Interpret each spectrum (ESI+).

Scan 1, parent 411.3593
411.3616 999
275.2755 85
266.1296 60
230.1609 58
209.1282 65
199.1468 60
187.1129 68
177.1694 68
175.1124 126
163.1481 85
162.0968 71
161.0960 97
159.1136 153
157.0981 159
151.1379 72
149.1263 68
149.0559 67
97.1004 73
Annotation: Ion formula probably C29H47O+. A better scan would help confirm this. Eluted at 577 s.

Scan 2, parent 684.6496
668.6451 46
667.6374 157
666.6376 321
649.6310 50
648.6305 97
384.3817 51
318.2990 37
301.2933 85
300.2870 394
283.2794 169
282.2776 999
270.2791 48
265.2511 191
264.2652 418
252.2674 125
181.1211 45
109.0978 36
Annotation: Probably Cer 42:0;O4, C42H85NO5, as [M+H]+. A better scan would help confirm this. Eluted at 555 s.
Peaks:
252.2674 C17H34N+
265.2511 C18H33O+
270.2791 C17H36NO+
282.2776 C18H36NO+
384.3817 C24H50NO2+
648.6305 C42H82NO3+ (2 H2O lost)
666.6376 C42H84NO4+ (H2O lost)

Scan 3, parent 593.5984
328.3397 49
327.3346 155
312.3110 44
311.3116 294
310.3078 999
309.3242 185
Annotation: Ion formula probably C38H77N2O2+. A better scan would help confirm this. Eluted at 569 s.

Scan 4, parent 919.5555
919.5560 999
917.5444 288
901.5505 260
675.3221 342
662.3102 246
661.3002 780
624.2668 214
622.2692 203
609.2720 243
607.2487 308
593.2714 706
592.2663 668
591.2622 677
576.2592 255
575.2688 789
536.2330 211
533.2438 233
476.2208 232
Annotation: Ion formula probably C55H75N4O8+. A better scan would help confirm this. Eluted at 560 s.
Peaks:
476.2208 C32H30NO3+
533.2438 C34H33N2O4+
575.2688 C37H37NO5+•
576.2592 C33H38NO8+
591.2622 C35H35N4O5+
593.2714 C32H39N3O8+•
609.2720 C35H37N4O6+
622.2692 C37H38N2O7+•
624.2668 C36H38N3O7+
661.3002 C39H41N4O6+
662.3102 C41H44NO7+
901.5505 C55H73N4O7+ (H2O lost)
919.5560 C55H75N4O8+ (precursor)

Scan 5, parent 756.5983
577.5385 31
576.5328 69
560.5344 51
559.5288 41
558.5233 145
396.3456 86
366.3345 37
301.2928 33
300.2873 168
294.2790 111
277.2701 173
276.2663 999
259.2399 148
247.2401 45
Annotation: Ion formula probably C43H82NO9+. This ion alone may not settle the call. Eluted at 556 s.

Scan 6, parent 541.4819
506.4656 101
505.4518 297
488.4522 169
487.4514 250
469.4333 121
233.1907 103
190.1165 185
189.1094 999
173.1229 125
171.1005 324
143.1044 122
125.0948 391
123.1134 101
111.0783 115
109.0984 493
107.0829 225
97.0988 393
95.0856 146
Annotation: Ion formula probably C33H65O5+. Much of the strong signal is not assigned to this ion. Eluted at 548 s.

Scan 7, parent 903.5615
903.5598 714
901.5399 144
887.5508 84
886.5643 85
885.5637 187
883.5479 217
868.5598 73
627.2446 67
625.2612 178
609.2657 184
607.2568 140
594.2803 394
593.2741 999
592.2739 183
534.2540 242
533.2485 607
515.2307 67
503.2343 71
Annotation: Ion formula probably C55H75N4O7+. A better scan would help confirm this. Eluted at 558 s.

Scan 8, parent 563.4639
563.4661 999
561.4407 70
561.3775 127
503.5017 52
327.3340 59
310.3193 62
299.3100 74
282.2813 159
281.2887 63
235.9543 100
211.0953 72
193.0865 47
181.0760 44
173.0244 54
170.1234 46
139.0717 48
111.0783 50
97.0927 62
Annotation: Ion formula probably C33H64NaO5+. This ion alone may not settle the call. Eluted at 548 s.

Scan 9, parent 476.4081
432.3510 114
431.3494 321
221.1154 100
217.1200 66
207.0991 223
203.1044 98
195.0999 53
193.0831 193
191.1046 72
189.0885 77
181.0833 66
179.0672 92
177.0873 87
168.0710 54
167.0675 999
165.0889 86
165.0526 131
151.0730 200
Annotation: Ion formula probably C30H54NO3+. A better scan would help confirm this. Much of the strong signal is not assigned to this ion. Eluted at 552 s.

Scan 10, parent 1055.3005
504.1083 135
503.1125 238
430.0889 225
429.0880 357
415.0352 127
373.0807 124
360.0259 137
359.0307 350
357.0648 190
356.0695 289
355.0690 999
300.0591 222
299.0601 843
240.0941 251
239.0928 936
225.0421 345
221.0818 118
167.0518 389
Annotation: Likely siloxane background ion. Eluted at 561 s.

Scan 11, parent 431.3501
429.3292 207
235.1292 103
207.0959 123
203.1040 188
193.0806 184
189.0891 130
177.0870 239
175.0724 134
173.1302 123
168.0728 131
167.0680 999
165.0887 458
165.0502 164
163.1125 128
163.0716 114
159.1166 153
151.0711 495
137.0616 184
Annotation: Ion formula probably C28H47O3+. A better scan would help confirm this. Much of the strong signal is not assigned to this ion. Eluted at 549 s.

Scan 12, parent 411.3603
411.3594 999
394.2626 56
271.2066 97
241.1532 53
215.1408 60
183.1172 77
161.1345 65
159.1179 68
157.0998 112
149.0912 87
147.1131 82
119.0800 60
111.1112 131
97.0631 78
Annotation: Ion formula probably C29H47O+. A better scan would help confirm this. Eluted at 554 s.

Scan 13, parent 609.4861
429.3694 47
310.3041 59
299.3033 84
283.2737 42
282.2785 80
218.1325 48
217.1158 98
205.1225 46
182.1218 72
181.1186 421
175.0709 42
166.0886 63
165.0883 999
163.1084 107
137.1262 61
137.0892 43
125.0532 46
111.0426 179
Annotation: Ion formula probably C40H65O4+. A better scan would help confirm this. Much of the strong signal is not assigned to this ion. Eluted at 574 s.

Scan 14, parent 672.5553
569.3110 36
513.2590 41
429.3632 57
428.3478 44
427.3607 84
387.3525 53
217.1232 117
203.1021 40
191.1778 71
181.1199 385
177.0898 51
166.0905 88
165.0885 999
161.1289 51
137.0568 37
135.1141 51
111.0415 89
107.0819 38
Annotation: Ion formula probably C42H74NO5+. A better scan would help confirm this. Much of the strong signal is not assigned to this ion. Eluted at 575 s.

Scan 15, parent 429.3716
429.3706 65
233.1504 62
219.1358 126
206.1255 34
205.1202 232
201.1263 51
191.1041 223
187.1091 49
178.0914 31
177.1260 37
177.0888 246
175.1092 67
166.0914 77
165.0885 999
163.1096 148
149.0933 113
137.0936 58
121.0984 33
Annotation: The ion is C29H49O2+. A better scan would help confirm this. Much of the strong signal is not assigned to this ion. Eluted at 546 s.

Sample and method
Species: Atta texana
Acquired on: maXis
Study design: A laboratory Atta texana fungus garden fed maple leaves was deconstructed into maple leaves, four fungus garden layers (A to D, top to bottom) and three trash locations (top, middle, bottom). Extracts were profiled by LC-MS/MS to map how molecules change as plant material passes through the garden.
Sample: material: fungus garden; setting: fungus garden layer B; extract: dichloromethane-methanol (2:1); method: C18 reversed phase LC, maXis Q-TOF, ESI positive
Title: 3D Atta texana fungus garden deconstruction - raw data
